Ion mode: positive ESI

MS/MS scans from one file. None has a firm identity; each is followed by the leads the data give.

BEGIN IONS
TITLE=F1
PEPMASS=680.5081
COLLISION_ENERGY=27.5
55.055 25 C4H7+
67.055 100 C5H7+
69.071 27 C5H9+
79.055 52 C6H7+
81.070 84 C6H9+
91.055 34 C7H7+
93.070 61 C7H9+
95.086 52 C7H11+
105.070 33 C8H9+
107.086 43 C8H11+
109.101 51 C8H13+
119.086 25 C9H11+
121.101 24 C9H13+
133.101 21 C10H13+
229.143 34 C12H21O4+
275.200 23 C18H27O2+
335.257 90 C21H35O3+
529.388 32
END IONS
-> Best ion formula, uncertain: C39H70NO8+.

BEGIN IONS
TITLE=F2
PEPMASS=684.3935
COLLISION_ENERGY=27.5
55.055 8 C4H7+
67.055 24 C5H7+
79.055 39 C6H7+
81.070 20 C6H9+
91.055 27 C7H7+
93.070 37 C7H9+
95.049 11 C6H7O+
95.086 14 C7H11+
105.070 22 C8H9+
107.086 10 C8H11+
119.086 14 C9H11+
129.070 10 C10H9+
147.117 22 C11H15+
171.116 16 C13H15+
189.127 7 C13H17O+
207.138 18 C13H19O2+
281.174 42 C16H25O4+
487.304 100 C29H43O6+
END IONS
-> Likely formula C35H54O12 ([M+NH4]+, ion C35H58NO12+). Estimated probability 0.76.

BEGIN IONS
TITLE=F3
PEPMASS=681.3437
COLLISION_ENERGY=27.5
61.029 4 C2H5O2+
67.055 5 C5H7+
69.034 3 C4H5O+
73.029 3 C3H5O2+
79.055 3 C6H7+
81.034 4 C5H5O+
81.071 5 C6H9+
85.029 5 C4H5O2+
91.055 4 C7H7+
93.070 4 C7H9+
95.050 2 C6H7O+
97.029 4 C5H5O2+
105.070 3 C8H9+
119.086 3 C9H11+
133.101 2 C10H13+
453.210 5 C21H34NaO9+
469.204 9 C21H34NaO10+
681.344 100 precursor
END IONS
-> Likely formula C33H54O13 ([M+Na]+, ion C33H54NaO13+). Estimated probability 0.79.

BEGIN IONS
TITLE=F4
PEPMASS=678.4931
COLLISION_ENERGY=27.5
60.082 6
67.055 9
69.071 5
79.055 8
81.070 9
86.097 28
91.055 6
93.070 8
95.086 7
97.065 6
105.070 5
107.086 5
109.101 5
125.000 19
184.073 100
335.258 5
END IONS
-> Fragments with one fitting formula: 107.086 C8H11+, 105.070 C8H9+, 97.065 C6H9O+, 95.086 C7H11+, 93.070 C7H9+, 91.055 C7H7+, 86.097 C5H12N+, 81.070 C6H9+, 79.055 C6H7+. No confident formula. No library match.

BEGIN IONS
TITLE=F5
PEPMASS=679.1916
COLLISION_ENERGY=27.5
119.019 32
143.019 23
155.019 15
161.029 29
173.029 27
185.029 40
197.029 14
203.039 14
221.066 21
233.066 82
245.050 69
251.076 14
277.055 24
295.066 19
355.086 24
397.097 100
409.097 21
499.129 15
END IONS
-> Mass differences fit C6H12O6 to 499.129, C12H20O10 to 355.086. Ranked ion formulas (unconfirmed): C24H39O22+ (score 0.85, explains 86%). The first would be C24H38O22 as [M+H]+. If C24H39O22+: fragment formulas: 499.129 C18H27O16+, 409.097 C15H21O13+, 397.097 C14H21O13+, 355.086 C12H19O12+, 295.066 C10H15O10+, 277.055 C10H13O9+, 251.076 C9H15O8+, 245.050 C6H13O10+, 233.066 C9H13O7+, 221.066 C8H13O7+, 203.039 C4H11O9+, 197.029 C5H9O8+, 185.029 C4H9O8+, 173.029 C3H9O8+, 155.019 C3H7O7+, 143.019 C2H7O7+. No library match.

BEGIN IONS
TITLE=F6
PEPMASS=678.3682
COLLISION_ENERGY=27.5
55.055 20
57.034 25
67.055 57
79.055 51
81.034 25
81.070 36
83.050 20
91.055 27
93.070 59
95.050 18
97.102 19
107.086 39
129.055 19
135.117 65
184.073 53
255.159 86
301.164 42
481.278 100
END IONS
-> Ranked ion formulas (unconfirmed): C32H56NO14+ (score 0.64, explains 86%). If C32H56NO14+: fragment formulas: 481.278 C26H41O8+, 301.164 C15H25O6+, 255.159 C14H23O4+, 135.117 C10H15+, 129.055 C6H9O3+, 107.086 C8H11+, 97.102 C7H13+, 95.050 C6H7O+, 93.070 C7H9+, 91.055 C7H7+, 83.050 C5H7O+, 81.070 C6H9+, 81.034 C5H5O+, 79.055 C6H7+, 67.055 C5H7+, 57.034 C3H5O+, 55.055 C4H7+. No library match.

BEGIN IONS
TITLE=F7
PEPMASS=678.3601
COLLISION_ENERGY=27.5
60.082 5 C3H10N+
86.097 26 C5H12N+
125.000 16 C2H6O4P+
184.073 100 C5H15NO4P+
678.360 10 precursor
END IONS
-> Best ion formula, uncertain: C32H57NO12P+. Estimated probability 0.66.

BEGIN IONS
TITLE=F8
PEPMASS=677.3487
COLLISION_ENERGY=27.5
61.029 3 C2H5O2+
67.055 6 C5H7+
69.034 2 C4H5O+
79.055 5 C6H7+
81.070 7 C6H9+
85.029 4 C4H5O2+
91.039 2 C3H7O3+
91.055 4 C7H7+
93.070 7 C7H9+
95.086 4 C7H11+
97.029 3 C5H5O2+
105.070 2 C8H9+
107.086 3 C8H11+
149.132 2 C11H17+
261.221 2 C18H29O+
453.209 9 C21H34NaO9+
465.209 8 C22H34NaO9+
677.349 100 precursor
END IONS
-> Best ion formula, uncertain: C34H54NaO12+. Estimated probability 0.63.

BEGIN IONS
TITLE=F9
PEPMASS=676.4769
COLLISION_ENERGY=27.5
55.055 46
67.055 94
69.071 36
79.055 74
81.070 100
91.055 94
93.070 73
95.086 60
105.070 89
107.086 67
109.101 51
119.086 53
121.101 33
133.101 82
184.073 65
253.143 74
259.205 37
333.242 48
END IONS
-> Fragments with one fitting formula: 133.101 C10H13+, 121.101 C9H13+, 119.086 C9H11+, 109.101 C8H13+, 107.086 C8H11+, 105.070 C8H9+, 95.086 C7H11+, 93.070 C7H9+, 91.055 C7H7+, 81.070 C6H9+, 79.055 C6H7+. Often a marker: 91.055 (benzyl or tropylium); isomers are possible. No confident formula. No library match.

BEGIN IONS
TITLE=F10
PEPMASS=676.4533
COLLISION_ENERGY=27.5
60.082 7 C3H10N+
86.097 29 C5H12N+
125.000 19 C2H6O4P+
184.073 100 C5H15NO4P+
676.454 11 precursor
END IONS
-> Best ion formula, uncertain: C35H67NO9P+.

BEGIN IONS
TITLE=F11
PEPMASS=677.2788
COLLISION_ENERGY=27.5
85.029 7 C4H5O2+
111.044 4 C6H7O2+
119.049 5 C8H7O+
123.044 57 C7H7O2+
123.117 7 C9H15+
139.039 100 C7H7O3+
147.044 20 C9H7O2+
161.060 8 C10H9O2+
165.054 17 C9H9O3+
189.127 5 C13H17O+
207.065 8 C11H11O4+
207.138 7 C13H19O2+
291.086 56 C15H15O6+
END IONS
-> Best ion formula, uncertain: C34H45O14+. Estimated probability 0.51.

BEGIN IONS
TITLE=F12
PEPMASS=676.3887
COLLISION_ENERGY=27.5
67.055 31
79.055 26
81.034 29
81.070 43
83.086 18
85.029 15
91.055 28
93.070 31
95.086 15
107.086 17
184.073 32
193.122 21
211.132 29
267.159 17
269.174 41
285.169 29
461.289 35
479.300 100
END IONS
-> Ranked ion formulas (unconfirmed): C33H58NO13+ (score 0.63, explains 89%). If C33H58NO13+: fragment formulas: 479.300 C27H43O7+, 285.169 C15H25O5+, 269.174 C15H25O4+, 267.159 C15H23O4+, 211.132 C12H19O3+, 193.122 C12H17O2+, 107.086 C8H11+, 95.086 C7H11+, 93.070 C7H9+, 91.055 C7H7+, 85.029 C4H5O2+, 83.086 C6H11+, 81.070 C6H9+, 81.034 C5H5O+, 79.055 C6H7+, 67.055 C5H7+. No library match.

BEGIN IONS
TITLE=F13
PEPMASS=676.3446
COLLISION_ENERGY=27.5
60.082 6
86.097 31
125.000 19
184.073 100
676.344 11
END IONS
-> Fragments with one fitting formula: 86.097 C5H12N+. Ranked ion formulas (unconfirmed): C37H51NNaO9+ (score 0.41, explains 91%). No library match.

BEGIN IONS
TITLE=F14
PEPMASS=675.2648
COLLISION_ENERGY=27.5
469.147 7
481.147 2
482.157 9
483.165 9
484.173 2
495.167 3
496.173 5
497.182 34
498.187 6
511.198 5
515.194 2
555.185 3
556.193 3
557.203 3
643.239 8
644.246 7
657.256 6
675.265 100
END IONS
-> Mass differences fit H2O to 657.256, CH4O to 643.239. Ranked ion formulas (unconfirmed): C35H39N4O10+ (score 0.27, explains 100%). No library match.

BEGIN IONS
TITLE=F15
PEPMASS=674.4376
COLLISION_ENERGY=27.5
60.082 6 C3H10N+
86.097 29 C5H12N+
125.000 20 C2H6O4P+
184.073 100 C5H15NO4P+
674.438 9 precursor
END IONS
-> Best ion formula, uncertain: C35H65NO9P+. Class: Glycerophospholipids. Estimated probability 0.90.
